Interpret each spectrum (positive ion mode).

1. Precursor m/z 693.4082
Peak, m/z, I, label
1, 133.086, 19, C6H13O3+
2, 177.114, 16, 
3, 243.234, 6, 
4, 287.259, 7, C17H35O3+
5, 613.451, 100, C31H65O11+
6, 614.453, 31, 
7, 615.456, 6, 
Result: Tentative composition C31H65O14S+. (p = 0.61). RT 5.6 min.
Candidates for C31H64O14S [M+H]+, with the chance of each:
  17% CCCCCCCCCCCOCCOCCOCCOCCOCCOCCOCCOCCOCCOCCOS(=O)(=O)O (in silico)
  83% something else

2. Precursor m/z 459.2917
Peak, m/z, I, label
1, 87.047, 2, 
2, 109.102, 2, C8H13+
3, 133.087, 3, C6H13O3+
4, 155.144, 2, C10H19O+
5, 165.126, 1, C11H17O+
6, 178.111, 1, 
7, 185.133, 1, C14H17+
8, 192.116, 1, 
9, 199.170, 11, C12H23O2+
10, 201.108, 1, C8H18NaO4+
11, 202.176, 2, 
12, 216.133, 2, 
13, 239.144, 1, C17H19O+
14, 247.765, 1, 
15, 257.076, 1, 
16, 257.253, 1, 
17, 264.162, 1, 
18, 266.169, 1, 
19, 268.002, 1, 
20, 269.185, 1, 
21, 277.191, 2, 
22, 287.148, 2, C12H24NaO6+
23, 303.166, 1, 
24, 308.214, 1, 
25, 319.283, 19, C18H39O4+
26, 320.283, 2, 
27, 324.261, 1, 
28, 369.165, 1, 
29, 374.161, 1, 
30, 381.347, 1, 
31, 387.169, 1, 
32, 396.162, 1, 
33, 415.201, 1, 
34, 440.353, 1, 
35, 456.187, 1, 
36, 459.293, 100, C22H44NaO8+ precursor
Result: Tentative composition C22H44NaO8+. (p = 0.52). RT 5.7 min.

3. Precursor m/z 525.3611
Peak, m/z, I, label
1, 123.084, 4, 
2, 158.121, 5, 
3, 163.104, 4, 
4, 199.169, 100, C12H23O2+
5, 200.172, 8, 
6, 219.177, 6, 
7, 222.145, 5, 
8, 291.196, 6, 
9, 307.179, 4, 
10, 315.192, 4, 
11, 339.289, 7, 
12, 371.230, 4, C16H35O9+
13, 385.296, 12, 
14, 525.368, 17, C26H53O10+ precursor
Result: Likely formula C26H52O10 ([M+H]+, ion C26H53O10+). Class: Fatty Acyls. This scan alone may not settle the call. (p = 0.92). RT 5.7 min.
Candidates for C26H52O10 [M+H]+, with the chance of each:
  42% CCCCCCCCCC(=O)OCCOCCOCCOCCOCCOCCOCCOCCO
  58% something else

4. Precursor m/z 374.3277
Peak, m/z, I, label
1, 115.043, 4, 
2, 255.230, 100, C16H31O2+
3, 256.236, 11, 
4, 269.270, 7, 
5, 372.303, 4, 
6, 374.326, 79, C21H44NO4+ precursor
Result: [M]+ of C21H44NO4; a weak lead is bis(2-hydroxyethyl)-methyl-(2-tetradecanoyloxyethyl)azanium, CCCCCCCCCCCCCC(=O)OCC[N+](C)(CCO)CCO or something close to it. (p = 0.58). RT 5.8 min.
Candidates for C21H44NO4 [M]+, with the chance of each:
  58% bis(2-hydroxyethyl)-methyl-(2-tetradecanoyloxyethyl)azanium, CCCCCCCCCCCCCC(=O)OCC[N+](C)(CCO)CCO
  42% something else

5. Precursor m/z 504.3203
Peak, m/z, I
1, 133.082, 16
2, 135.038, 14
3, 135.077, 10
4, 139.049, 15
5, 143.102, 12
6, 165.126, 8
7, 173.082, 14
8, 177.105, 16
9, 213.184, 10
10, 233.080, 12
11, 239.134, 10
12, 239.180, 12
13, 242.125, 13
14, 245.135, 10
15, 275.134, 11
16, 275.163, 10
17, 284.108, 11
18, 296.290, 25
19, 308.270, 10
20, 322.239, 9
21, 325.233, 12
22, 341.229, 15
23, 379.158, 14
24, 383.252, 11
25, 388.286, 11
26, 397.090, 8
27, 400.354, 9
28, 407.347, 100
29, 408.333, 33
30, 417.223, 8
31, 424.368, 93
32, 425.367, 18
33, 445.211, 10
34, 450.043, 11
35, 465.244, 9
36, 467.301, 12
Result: Tentative composition C22H50NO9S+. This scan alone may not settle the call. RT 5.9 min.

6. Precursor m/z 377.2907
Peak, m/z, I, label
1, 85.028, 78, C4H5O2+
2, 90.067, 5, 
3, 97.027, 16, 
4, 109.026, 13, 
5, 109.102, 8, C8H13+
6, 117.054, 7, C5H9O3+
7, 117.072, 7, 
8, 127.039, 13, C6H7O3+
9, 145.050, 100, C6H9O4+
10, 146.050, 11, 
11, 163.063, 22, 
12, 165.127, 6, C11H17O+
13, 183.109, 6, 
14, 191.143, 10, C13H19O+
15, 209.152, 7, 
16, 225.165, 7, 
17, 227.193, 5, 
18, 233.156, 4, 
19, 239.148, 8, C10H23O6+
20, 294.214, 5, 
21, 299.189, 6, 
22, 303.241, 8, 
23, 331.218, 7, 
24, 339.312, 7, 
25, 359.264, 7, 
26, 375.198, 6, 
27, 375.249, 10, 
Result: Likely formula C20H40O6 ([M+H]+, ion C20H41O6+). This scan alone may not settle the call. (p = 0.70). RT 5.9 min.
Candidates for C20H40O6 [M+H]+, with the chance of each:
  24% 2-(hydroxymethyl)-6-tetradecoxyoxane-3,4,5-triol, CCCCCCCCCCCCCCOC1OC(CO)C(O)C(O)C1O
  3% 2-(hydroxymethyl)-6-tetradecan-2-yloxyoxane-3,4,5-triol, CCCCCCCCCCCCC(C)OC1OC(CO)C(O)C(O)C1O
  73% something else

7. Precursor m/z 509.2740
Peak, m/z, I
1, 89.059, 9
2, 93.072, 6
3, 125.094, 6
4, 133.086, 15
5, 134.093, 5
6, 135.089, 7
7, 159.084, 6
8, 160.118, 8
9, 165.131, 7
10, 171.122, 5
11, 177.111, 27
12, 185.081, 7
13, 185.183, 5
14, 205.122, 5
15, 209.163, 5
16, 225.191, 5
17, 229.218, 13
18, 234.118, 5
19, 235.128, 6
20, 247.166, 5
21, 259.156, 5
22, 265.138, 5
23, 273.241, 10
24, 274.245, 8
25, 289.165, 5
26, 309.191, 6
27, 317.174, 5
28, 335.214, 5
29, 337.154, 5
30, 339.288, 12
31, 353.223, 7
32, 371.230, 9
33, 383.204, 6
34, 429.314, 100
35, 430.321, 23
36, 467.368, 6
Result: Ion formula C22H46NaO9S+; adduct and structure open. This scan alone may not settle the call. Some main peaks are unassigned, so the spectrum may be mixed. RT 5.9 min.

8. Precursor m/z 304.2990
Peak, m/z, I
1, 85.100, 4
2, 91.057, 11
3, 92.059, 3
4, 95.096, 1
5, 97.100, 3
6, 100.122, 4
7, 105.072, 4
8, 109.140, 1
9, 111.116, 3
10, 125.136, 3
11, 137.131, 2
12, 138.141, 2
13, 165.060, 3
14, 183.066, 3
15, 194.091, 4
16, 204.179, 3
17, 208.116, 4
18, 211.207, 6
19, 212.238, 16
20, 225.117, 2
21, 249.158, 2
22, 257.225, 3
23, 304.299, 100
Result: Ion formula C21H38N+; adduct and structure open. RT 6.0 min.

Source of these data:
Sample origin: Homo sapiens
MS platform: maXis
Study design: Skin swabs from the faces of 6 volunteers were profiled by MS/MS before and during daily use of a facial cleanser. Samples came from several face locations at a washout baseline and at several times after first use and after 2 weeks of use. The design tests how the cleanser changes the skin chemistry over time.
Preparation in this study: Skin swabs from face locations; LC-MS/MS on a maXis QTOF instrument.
Sample metadata: time: day 1, 24 hours after first use; treatment: Colgate facial cleanser; material: facial skin swab
Project: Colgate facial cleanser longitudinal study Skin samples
Tags: Facial cleanser, skin, temporal
